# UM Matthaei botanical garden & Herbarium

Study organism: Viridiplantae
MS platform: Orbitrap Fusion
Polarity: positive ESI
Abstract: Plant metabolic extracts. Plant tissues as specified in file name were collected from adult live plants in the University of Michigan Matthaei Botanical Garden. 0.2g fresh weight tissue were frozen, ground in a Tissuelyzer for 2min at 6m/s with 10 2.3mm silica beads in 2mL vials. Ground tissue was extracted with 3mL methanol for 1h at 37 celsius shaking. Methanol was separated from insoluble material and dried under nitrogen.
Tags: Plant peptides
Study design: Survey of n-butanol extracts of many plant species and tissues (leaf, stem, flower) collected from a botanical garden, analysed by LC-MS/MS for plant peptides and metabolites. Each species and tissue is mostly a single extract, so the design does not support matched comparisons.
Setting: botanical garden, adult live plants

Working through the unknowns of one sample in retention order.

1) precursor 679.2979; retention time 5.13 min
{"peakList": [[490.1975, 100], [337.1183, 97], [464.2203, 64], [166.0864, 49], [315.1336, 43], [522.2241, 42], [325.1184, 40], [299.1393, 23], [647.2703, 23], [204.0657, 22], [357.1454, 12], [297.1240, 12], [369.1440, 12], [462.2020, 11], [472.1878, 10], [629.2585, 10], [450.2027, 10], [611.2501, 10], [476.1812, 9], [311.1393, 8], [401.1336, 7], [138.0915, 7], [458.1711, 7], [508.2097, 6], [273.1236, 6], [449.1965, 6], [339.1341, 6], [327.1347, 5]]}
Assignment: Tentatively Hv-NCC-1, COC(=O)C1C(=O)c2c([nH]c(Cc3[nH]c(C=O)c(C)c3CCO)c2C)C1c1[nH]c(CC2NC(=O)C(C(O)CO)=C2C)c(C)c1CCC(=O)O (C35H42N4O10, [M+H]+). Estimated probability 0.54.
Annotated peaks: 647.2703 C34H39N4O9+ (CH4O lost); 611.2501 C34H35N4O7+ (CH8O3 lost); 522.2241 C28H32N3O7+; 508.2097 C27H30N3O7+; 490.1975 C27H28N3O6+; 476.1812 C26H26N3O6+; 472.1878 C27H26N3O5+; 462.2020 C26H28N3O5+; 458.1711 C26H24N3O5+; 450.2027 C25H28N3O5+; 449.1965 C27H29O6+; 401.1336 C20H21N2O7+; 369.1440 C20H21N2O5+; 357.1454 C19H21N2O5+; 339.1341 C19H19N2O4+; 337.1183 C19H17N2O4+; 327.1347 C18H19N2O4+; 325.1184 C18H17N2O4+; 315.1336 C17H19N2O4+; 311.1393 C18H19N2O3+; 299.1393 C17H19N2O3+; 297.1240 C17H17N2O3+; 273.1236 C15H17N2O3+; 204.0657 C11H10NO3+; 166.0864 C9H12NO2+; 138.0915 C8H12NO+
Possible structures for C35H42N4O10 [M+H]+ (probability): Hv-NCC-1, COC(=O)C1C(=O)c2c([nH]c(Cc3[nH]c(C=O)c(C)c3CCO)c2C)C1c1[nH]c(CC2NC(=O)C(C(O)CO)=C2C)c(C)c1CCC(=O)O, p=0.54; none of these, p=0.46

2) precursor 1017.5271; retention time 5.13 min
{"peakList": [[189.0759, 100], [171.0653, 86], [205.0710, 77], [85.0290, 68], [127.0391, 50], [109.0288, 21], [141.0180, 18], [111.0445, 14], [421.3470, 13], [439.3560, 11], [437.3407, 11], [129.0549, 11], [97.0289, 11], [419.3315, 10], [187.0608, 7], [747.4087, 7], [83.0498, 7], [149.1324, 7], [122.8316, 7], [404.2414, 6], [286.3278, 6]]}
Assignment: Likely formula C50H80O21 ([M+H]+, ion C50H81O21+). A better scan would help confirm this. Estimated probability 0.81.
Annotated peaks: 439.3560 C30H47O2+; 437.3407 C30H45O2+; 421.3470 C30H45O+; 419.3315 C30H43O+; 205.0710 C8H13O6+; 189.0759 C8H13O5+; 187.0608 C8H11O5+; 171.0653 C8H11O4+; 149.1324 C11H17+; 141.0180 C6H5O4+; 129.0549 C6H9O3+; 127.0391 C6H7O3+; 111.0445 C6H7O2+; 109.0288 C6H5O2+; 97.0289 C5H5O2+; 85.0290 C4H5O2+; 83.0498 C5H7O+

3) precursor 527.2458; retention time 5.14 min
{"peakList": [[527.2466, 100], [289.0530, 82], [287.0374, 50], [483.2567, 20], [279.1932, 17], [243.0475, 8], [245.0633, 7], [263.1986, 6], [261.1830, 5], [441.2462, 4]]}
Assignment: Likely formula C24H40O11 ([M+Na]+, ion C24H40NaO11+). Estimated probability 0.89.
Annotated peaks: 527.2466 precursor; 483.2567 C23H40NaO9+ (CO2 lost); 441.2462 C21H38NaO8+ (C3H2O3 lost); 289.0530 C9H14NaO9+; 287.0374 C9H12NaO9+; 279.1932 C15H28NaO3+; 263.1986 C15H28NaO2+; 261.1830 C15H26NaO2+; 245.0633 C8H14NaO7+; 243.0475 C8H12NaO7+
